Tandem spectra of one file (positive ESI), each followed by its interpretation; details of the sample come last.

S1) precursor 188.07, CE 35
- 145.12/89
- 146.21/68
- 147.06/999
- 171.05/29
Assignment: Ion formula probably C11H10NO2+. This spectrum alone may not be enough to confirm it. Retention time: 1059 s.

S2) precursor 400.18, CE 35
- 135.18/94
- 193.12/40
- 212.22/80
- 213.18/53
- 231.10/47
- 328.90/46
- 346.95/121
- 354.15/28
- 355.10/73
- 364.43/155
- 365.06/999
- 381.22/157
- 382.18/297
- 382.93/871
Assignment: Ion formula probably C15H30NO11+. This spectrum alone may not be enough to confirm it. Retention time: 1079 s.

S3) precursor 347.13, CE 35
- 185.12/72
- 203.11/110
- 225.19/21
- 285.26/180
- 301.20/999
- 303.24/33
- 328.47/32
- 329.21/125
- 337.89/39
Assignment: Ion formula probably C13H24NaO9+. This spectrum alone may not be enough to confirm it. Retention time: 1093 s.

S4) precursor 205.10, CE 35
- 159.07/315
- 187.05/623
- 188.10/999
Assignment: Ion formula probably C11H13N2O2+. This spectrum alone may not be enough to confirm it. The spectrum may be mixed. Retention time: 1070 s.

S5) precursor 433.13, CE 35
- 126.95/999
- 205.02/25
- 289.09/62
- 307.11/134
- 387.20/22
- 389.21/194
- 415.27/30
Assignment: Ion formula probably C18H25O12+. This spectrum alone may not be enough to confirm it. Retention time: 1083 s.

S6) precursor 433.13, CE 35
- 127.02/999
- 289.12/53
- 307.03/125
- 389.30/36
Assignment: Ion formula probably C18H25O12+. This spectrum alone may not be enough to confirm it. (p = 0.79). Retention time: 1085 s.

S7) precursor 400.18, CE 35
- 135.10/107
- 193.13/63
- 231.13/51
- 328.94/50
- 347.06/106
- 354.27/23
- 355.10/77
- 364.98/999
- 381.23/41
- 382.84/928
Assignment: Ion formula probably C15H30NO11+. This spectrum alone may not be enough to confirm it. Retention time: 1074 s.

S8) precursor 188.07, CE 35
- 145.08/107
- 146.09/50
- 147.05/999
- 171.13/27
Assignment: Ion formula probably C11H10NO2+. This spectrum alone may not be enough to confirm it. Retention time: 1055 s.

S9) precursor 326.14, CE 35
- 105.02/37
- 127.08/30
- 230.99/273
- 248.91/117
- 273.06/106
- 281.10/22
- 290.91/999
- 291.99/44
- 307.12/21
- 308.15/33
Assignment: Ion formula probably C12H24NO9+. This spectrum alone may not be enough to confirm it. Retention time: 1078 s.

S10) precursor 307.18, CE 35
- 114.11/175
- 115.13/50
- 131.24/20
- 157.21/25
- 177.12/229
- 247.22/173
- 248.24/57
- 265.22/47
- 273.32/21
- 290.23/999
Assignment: Ion formula probably C15H23N4O3+. This spectrum alone may not be enough to confirm it. Retention time: 1098 s.

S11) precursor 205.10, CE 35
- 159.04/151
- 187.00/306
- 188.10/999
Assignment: Ion formula probably C11H13N2O2+. This spectrum alone may not be enough to confirm it. Retention time: 1068 s.

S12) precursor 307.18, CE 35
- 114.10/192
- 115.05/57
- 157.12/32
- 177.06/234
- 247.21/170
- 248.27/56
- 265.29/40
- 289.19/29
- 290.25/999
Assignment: Ion formula probably C15H23N4O3+. This spectrum alone may not be enough to confirm it. Retention time: 1097 s.

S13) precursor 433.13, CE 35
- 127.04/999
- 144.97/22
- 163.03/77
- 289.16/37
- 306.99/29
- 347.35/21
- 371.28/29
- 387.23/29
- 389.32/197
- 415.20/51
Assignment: Ion formula probably C18H25O12+. This spectrum alone may not be enough to confirm it. Retention time: 1100 s.

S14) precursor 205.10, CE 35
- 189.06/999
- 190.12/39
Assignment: Ion formula probably C11H13N2O2+. This spectrum alone may not be enough to confirm it. Retention time: 1067 s.

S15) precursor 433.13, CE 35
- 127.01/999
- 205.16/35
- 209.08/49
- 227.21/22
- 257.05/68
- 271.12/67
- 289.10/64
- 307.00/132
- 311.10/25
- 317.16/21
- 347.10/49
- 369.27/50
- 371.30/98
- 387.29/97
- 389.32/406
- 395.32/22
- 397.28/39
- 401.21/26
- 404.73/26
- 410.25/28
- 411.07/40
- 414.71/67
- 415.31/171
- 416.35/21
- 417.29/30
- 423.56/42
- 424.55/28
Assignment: Ion formula probably C18H25O12+. This spectrum alone may not be enough to confirm it. Retention time: 1092 s.

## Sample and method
Listed for the study as a whole: Medicago truncatula, blank sample
Acquired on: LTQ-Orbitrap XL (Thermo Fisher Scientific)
Sample metadata: treatment: 15N-labeled; cultivar: Jemalong A17; tissue: shoot
Project: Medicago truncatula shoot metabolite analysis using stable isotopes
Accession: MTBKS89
